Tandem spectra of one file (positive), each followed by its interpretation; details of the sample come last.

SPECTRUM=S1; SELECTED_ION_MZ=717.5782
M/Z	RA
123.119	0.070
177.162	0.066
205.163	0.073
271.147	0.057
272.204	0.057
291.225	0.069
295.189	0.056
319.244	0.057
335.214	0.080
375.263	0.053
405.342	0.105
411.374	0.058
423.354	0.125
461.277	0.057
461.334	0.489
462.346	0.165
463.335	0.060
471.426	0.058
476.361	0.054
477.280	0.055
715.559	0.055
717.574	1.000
Ion formula C46H78NaO4+; adduct and structure open. This ion alone may not settle the call. RT 10.2 min.

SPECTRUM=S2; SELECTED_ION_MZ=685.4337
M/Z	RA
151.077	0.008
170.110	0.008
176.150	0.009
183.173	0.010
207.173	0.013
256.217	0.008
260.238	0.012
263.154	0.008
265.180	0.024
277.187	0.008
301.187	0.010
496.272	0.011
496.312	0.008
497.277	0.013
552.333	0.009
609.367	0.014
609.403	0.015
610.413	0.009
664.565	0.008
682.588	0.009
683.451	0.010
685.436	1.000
Best ion formula, uncertain: C42H63NaO4P+. This ion alone may not settle the call. RT 10.2 min.

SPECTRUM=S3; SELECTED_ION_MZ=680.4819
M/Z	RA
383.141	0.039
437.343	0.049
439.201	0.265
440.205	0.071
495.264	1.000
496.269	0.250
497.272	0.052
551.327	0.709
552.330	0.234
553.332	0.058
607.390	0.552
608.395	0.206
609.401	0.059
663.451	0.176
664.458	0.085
[M+NH4]+ of C42H63O4P, probably Tris(2,4-di-tert-butylphenyl)phosphate, CC(C)(C)c1ccc(OP(=O)(Oc2ccc(C(C)(C)C)cc2C(C)(C)C)Oc2ccc(C(C)(C)C)cc2C(C)(C)C)c(C(C)(C)C)c1. Likely class: Organic phosphoric acids and derivatives. RT 10.3 min.
Chance of each structure for C42H63O4P [M+NH4]+: Tris(2,4-di-tert-butylphenyl)phosphate, CC(C)(C)c1ccc(OP(=O)(Oc2ccc(C(C)(C)C)cc2C(C)(C)C)Oc2ccc(C(C)(C)C)cc2C(C)(C)C)c(C(C)(C)C)c1 0.84; other 0.16
Assigned peaks: 663.451: C42H64O4P+ (NH3 lost); 607.390: C38H56O4P+ (C4H11N lost); 551.327: C34H48O4P+; 495.264: C30H40O4P+; 439.201: C26H32O4P+

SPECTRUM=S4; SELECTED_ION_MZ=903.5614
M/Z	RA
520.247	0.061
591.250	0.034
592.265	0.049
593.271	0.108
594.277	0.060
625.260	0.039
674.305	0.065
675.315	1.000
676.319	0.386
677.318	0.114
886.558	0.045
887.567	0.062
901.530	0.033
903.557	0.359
Best ion formula, uncertain: C55H75N4O7+. This scan alone may not settle the call. RT 10.3 min.
Assigned peaks: 903.557: C55H75N4O7+ (precursor); 675.315: C40H43N4O6+; 520.247: C34H34NO4+

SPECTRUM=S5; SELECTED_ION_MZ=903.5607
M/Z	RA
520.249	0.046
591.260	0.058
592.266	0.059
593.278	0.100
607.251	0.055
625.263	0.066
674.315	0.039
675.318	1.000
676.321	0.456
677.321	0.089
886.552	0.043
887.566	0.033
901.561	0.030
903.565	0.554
C55H75N4O7+; most likely C55H74N4O7 as [M+H]+. No structure assigned. This scan alone may not settle the call. RT 10.3 min.
Assigned peaks: 675.318: C40H43N4O6+; 625.263: C35H37N4O7+; 593.278: C35H37N4O5+; 592.266: C37H38NO6+; 591.260: C35H35N4O5+; 520.249: C34H34NO4+

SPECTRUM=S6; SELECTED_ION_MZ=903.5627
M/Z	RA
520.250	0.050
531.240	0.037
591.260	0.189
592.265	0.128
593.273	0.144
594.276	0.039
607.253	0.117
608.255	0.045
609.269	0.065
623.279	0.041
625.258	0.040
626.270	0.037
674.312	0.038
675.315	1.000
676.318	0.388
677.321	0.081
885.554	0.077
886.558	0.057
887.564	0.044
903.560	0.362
C55H75N4O7+; most likely C55H74N4O7 as [M+H]+. No structure assigned. This scan alone may not settle the call. RT 10.4 min.
Assigned peaks: 903.560: C55H75N4O7+ (precursor); 885.554: C55H73N4O6+ (H2O lost); 675.315: C40H43N4O6+; 609.269: C35H37N4O6+; 607.253: C35H35N4O6+; 593.273: C35H37N4O5+; 592.265: C35H36N4O5+•; 591.260: C35H35N4O5+; 520.250: C34H34NO4+

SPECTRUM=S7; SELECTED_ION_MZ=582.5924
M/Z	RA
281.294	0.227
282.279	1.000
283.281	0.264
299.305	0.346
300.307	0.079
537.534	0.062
[M+NH4]+ of C36H72N2O2; probably N-[2-(hexadecanoylamino)ethyl]octadecanamide, CCCCCCCCCCCCCCCCCC(=O)NCCNC(=O)CCCCCCCCCCCCCCC or a near isomer. RT 10.4 min.
Chance of each structure for C36H72N2O2 [M+NH4]+: N-[2-(hexadecanoylamino)ethyl]octadecanamide, CCCCCCCCCCCCCCCCCC(=O)NCCNC(=O)CCCCCCCCCCCCCCC 0.71; other 0.29
Assigned peaks: 537.534: C34H69N2O2+ (C2H7N lost); 299.305: C18H39N2O+; 282.279: C18H36NO+; 281.294: C18H37N2+

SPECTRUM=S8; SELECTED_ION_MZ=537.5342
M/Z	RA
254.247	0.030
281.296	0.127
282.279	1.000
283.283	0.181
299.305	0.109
[M+H]+ of C34H68N2O2; a weak lead is N-[2-(hexadecanoylamino)ethyl]hexadecanamide, CCCCCCCCCCCCCCCC(=O)NCCNC(=O)CCCCCCCCCCCCCCC or something close to it. Likely class: Fatty Acyls. RT 10.4 min.
Chance of each structure for C34H68N2O2 [M+H]+: N-[2-(hexadecanoylamino)ethyl]hexadecanamide, CCCCCCCCCCCCCCCC(=O)NCCNC(=O)CCCCCCCCCCCCCCC 0.68; other 0.32
Assigned peaks: 299.305: C18H39N2O+; 282.279: C18H36NO+; 281.296: C18H37N2+

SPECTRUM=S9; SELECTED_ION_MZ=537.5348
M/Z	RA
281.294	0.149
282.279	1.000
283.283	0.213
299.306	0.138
[M+H]+ of C34H68N2O2; a weak lead is N-[2-(hexadecanoylamino)ethyl]hexadecanamide, CCCCCCCCCCCCCCCC(=O)NCCNC(=O)CCCCCCCCCCCCCCC or something close to it. Likely class: Fatty Acyls. RT 10.4 min.
Chance of each structure for C34H68N2O2 [M+H]+: N-[2-(hexadecanoylamino)ethyl]hexadecanamide, CCCCCCCCCCCCCCCC(=O)NCCNC(=O)CCCCCCCCCCCCCCC 0.68; other 0.32
Assigned peaks: 299.306: C18H39N2O+; 282.279: C18H36NO+; 281.294: C18H37N2+

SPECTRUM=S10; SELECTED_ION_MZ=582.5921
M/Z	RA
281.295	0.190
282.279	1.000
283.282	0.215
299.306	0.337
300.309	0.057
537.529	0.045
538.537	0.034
[M+NH4]+ of C36H72N2O2; probably N-[2-(hexadecanoylamino)ethyl]octadecanamide, CCCCCCCCCCCCCCCCCC(=O)NCCNC(=O)CCCCCCCCCCCCCCC or a near isomer. RT 10.5 min.
Chance of each structure for C36H72N2O2 [M+NH4]+: N-[2-(hexadecanoylamino)ethyl]octadecanamide, CCCCCCCCCCCCCCCCCC(=O)NCCNC(=O)CCCCCCCCCCCCCCC 0.71; other 0.29
Assigned peaks: 299.306: C18H39N2O+; 282.279: C18H36NO+; 281.295: C18H37N2+

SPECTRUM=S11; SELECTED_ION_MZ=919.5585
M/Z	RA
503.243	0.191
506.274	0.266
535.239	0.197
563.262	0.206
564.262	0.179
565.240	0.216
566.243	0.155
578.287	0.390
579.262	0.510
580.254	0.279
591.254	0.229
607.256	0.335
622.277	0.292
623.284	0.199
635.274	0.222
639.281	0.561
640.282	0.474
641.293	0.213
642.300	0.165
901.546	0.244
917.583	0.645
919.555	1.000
Losses from the precursor: H2O to 901.546. RT 10.5 min.

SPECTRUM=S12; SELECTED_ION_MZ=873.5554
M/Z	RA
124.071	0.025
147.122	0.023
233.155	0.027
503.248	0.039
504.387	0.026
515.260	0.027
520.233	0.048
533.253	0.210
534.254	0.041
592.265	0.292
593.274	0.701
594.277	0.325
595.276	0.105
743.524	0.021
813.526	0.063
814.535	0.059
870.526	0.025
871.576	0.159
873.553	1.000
Likely siloxane background ion. This scan alone may not settle the call. RT 10.6 min.

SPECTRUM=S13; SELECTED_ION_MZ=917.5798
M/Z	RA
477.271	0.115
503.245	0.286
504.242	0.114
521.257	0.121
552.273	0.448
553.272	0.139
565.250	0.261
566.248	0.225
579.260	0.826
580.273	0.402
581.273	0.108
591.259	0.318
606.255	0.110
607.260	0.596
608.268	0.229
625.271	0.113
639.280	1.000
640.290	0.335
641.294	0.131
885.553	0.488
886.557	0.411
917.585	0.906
Losses from the precursor: CH4O to 885.553. RT 10.6 min.

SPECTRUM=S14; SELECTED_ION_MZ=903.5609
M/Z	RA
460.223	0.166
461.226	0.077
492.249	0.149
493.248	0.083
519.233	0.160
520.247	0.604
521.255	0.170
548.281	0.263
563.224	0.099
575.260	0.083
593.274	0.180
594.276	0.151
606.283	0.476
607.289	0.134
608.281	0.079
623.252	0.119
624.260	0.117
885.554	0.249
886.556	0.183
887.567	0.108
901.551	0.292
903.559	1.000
Best ion formula, uncertain: C55H75N4O7+. Likely class: Tetrapyrroles and derivatives. RT 10.7 min.
Chance of each structure for C55H74N4O7 [M+H]+: C=Cc1c(C)c2cc3nc(c4c5nc(cc6[nH]c(cc1[nH]2)c(C)c6CC)C(C)=C5C(=O)OC4(O)C(=O)OC)C(CCC(=O)OCC=C(C)CCCC(C)CCCC(C)CCCC(C)C)C3C 0.27; C=Cc1c(C)c2cc3nc(c4c5nc(cc6[nH]c(cc1[nH]2)c(C)c6CC)C(C)=C5C1(O)OOC41C(=O)OC)C(CCC(=O)OCC=C(C)CCCC(C)CCCC(C)CCCC(C)C)C3C 0.12; other 0.61
Assigned peaks: 903.559: C55H75N4O7+ (precursor); 886.556: C55H74N4O6+•; 885.554: C55H73N4O6+ (H2O lost); 624.260: C35H36N4O7+•; 623.252: C35H35N4O7+; 607.289: C36H39N4O5+; 606.283: C38H40NO6+; 593.274: C35H37N4O5+; 575.260: C32H37N3O7+•; 548.281: C36H38NO4+; 520.247: C34H34NO4+; 493.248: C32H33N2O3+; 492.249: C28H34N3O5+; 460.223: C27H30N3O4+

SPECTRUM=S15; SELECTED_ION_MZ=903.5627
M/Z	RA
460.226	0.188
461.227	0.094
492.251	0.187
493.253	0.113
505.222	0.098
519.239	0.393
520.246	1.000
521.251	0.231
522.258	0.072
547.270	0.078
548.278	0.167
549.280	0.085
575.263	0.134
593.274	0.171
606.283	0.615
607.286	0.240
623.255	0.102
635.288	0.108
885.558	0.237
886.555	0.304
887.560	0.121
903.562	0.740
C55H75N4O7+; most likely C55H74N4O7 as [M+H]+. No structure assigned. This scan alone may not settle the call. RT 10.7 min.
Assigned peaks: 903.562: C55H75N4O7+ (precursor); 886.555: C55H74N4O6+•; 635.288: C37H39N4O6+; 606.283: C38H40NO6+; 593.274: C35H37N4O5+; 575.263: C35H35N4O4+; 522.258: C29H36N3O6+; 493.253: C37H33O+; 460.226: C32H30NO2+

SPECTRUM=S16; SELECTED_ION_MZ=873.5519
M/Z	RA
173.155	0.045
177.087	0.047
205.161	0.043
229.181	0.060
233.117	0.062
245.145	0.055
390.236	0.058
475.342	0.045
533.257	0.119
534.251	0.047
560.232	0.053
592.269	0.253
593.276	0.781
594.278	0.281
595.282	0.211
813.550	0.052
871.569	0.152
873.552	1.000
Likely siloxane background ion. This scan alone may not settle the call. RT 10.7 min.

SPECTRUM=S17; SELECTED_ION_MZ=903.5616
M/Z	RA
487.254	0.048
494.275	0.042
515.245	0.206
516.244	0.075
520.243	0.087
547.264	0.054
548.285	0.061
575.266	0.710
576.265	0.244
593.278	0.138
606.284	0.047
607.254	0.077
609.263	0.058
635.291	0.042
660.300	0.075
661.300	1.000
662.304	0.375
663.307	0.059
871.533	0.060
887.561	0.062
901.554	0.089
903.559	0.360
Best ion formula, uncertain: C55H75N4O7+. This scan alone may not settle the call. RT 10.8 min.
Assigned peaks: 871.533: C54H71N4O6+ (CH4O lost); 661.300: C39H41N4O6+; 607.254: C35H35N4O6+; 606.284: C38H40NO6+; 593.278: C35H37N4O5+; 575.266: C35H35N4O4+; 520.243: C29H34N3O6+; 487.254: C25H35N4O6+

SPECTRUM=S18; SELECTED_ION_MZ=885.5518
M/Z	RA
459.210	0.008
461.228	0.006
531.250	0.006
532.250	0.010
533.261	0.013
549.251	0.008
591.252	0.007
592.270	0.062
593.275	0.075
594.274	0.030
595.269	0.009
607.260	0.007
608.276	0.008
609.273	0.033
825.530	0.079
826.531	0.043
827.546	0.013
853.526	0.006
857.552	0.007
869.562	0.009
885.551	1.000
Best ion formula, uncertain: C55H73N4O6+. This scan alone may not settle the call. RT 10.8 min.
Chance of each structure for C55H72N4O6 [M+H]+: CC=C1c2cc3[nH]c4c(c5nc(cc6[nH]c(cc(n2)C1C)c(C(C)=O)c6C)C(C)C5CCC(=O)OCC=C(C)CCCC(C)CCCC(C)CCC=C(C)C)C(C(=O)OC)=C(O)c4c3C 0.10; CC=C1c2cc3[nH]c4c(c3C)C(=O)C(C(=O)OC)=c4c3nc(cc4[nH]c(cc(n2)C1C)c(=C(C)O)c4C)C(C)C3CCC(=O)OCC=C(C)CCCC(C)CCCC(C)CCC=C(C)C 0.10; CCC1c2cc3[nH]c4c(c3C)C(=O)C(C(=O)OC)=c4c3nc(cc4[nH]c(cc(n2)C1C)c(=C(C)O)c4C)C(C)C3CCC(=O)OCC=C(C)CCCC(C)CCC=C(C)CCC=C(C)C 0.07; Pheophytin-b, C=Cc1c(C)c2cc3nc(c4c5[nH]c(cc6nc(cc1[nH]2)C(C=O)=C6CC)c(C)c5C(=O)C4C(=O)OC)C(CCC(=O)OCC=C(C)CCCC(C)CCCC(C)CCCC(C)C)C3C 0.04; other 0.69
Assigned peaks: 885.551: C55H73N4O6+ (precursor); 853.526: C54H69N4O5+ (CH4O lost); 827.546: C53H71N4O4+ (C2H2O2 lost); 826.531: C54H70N2O5+•; 825.530: C53H69N4O4+ (C2H4O2 lost); 609.273: C35H37N4O6+; 608.276: C36H38N3O6+; 593.275: C35H37N4O5+; 592.270: C37H38NO6+; 549.251: C33H33N4O4+; 532.250: C35H34NO4+; 461.228: C36H29+; 459.210: C36H27+

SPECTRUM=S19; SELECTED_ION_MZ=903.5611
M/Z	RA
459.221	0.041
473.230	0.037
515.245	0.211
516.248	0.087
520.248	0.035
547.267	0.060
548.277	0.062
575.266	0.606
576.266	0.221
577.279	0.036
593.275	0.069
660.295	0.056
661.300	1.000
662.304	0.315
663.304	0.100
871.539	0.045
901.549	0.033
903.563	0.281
Best ion formula, uncertain: C55H75N4O7+. This scan alone may not settle the call. RT 10.8 min.
Assigned peaks: 903.563: C55H75N4O7+ (precursor); 871.539: C54H71N4O6+ (CH4O lost); 661.300: C39H41N4O6+; 660.295: C41H42NO7+; 593.275: C35H37N4O5+; 575.266: C35H35N4O4+; 547.267: C33H39O7+

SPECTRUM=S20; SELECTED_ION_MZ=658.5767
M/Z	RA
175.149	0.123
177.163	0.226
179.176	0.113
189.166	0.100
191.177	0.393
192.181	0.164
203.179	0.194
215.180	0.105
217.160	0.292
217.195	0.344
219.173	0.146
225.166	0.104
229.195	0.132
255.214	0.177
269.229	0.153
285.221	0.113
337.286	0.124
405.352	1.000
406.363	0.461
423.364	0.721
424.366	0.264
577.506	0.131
Best ion formula, uncertain: C42H76NO4+. This scan alone may not settle the call. Some main peaks are unassigned, so the spectrum may be mixed. RT 10.8 min.

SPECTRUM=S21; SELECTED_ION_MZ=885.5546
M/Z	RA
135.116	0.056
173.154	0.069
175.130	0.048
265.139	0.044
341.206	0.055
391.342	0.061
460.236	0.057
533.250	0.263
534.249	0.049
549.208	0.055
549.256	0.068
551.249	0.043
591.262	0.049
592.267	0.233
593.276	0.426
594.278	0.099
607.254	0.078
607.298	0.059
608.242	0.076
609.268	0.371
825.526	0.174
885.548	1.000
Best ion formula, uncertain: C55H73N4O6+. Likely class: Tetrapyrroles and derivatives. This scan alone may not settle the call. RT 10.8 min.
Assigned peaks: 885.548: C55H73N4O6+ (precursor); 609.268: C35H37N4O6+; 607.254: C35H35N4O6+; 593.276: C35H37N4O5+; 592.267: C37H38NO6+; 591.262: C35H35N4O5+; 533.250: C30H35N3O6+•; 460.236: C31H30N3O+; 341.206: C17H29N2O5+; 265.139: C10H21N2O6+; 173.154: C10H21O2+

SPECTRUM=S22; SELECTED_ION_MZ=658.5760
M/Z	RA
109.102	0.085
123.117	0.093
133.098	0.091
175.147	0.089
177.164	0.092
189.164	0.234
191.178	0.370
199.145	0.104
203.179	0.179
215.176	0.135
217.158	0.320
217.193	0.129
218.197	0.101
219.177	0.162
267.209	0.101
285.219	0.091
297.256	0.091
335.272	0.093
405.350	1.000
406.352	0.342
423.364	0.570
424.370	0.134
Best ion formula, uncertain: C42H76NO4+. This scan alone may not settle the call. Some main peaks are unassigned, so the spectrum may be mixed. RT 10.8 min.

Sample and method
Source: Atta texana
Mass spectrometer: maXis
Sample: extract: dichloromethane-methanol (2:1); setting: fungus garden layer D; material: fungus garden; method: C18 reversed phase LC, maXis Q-TOF, ESI positive
Study: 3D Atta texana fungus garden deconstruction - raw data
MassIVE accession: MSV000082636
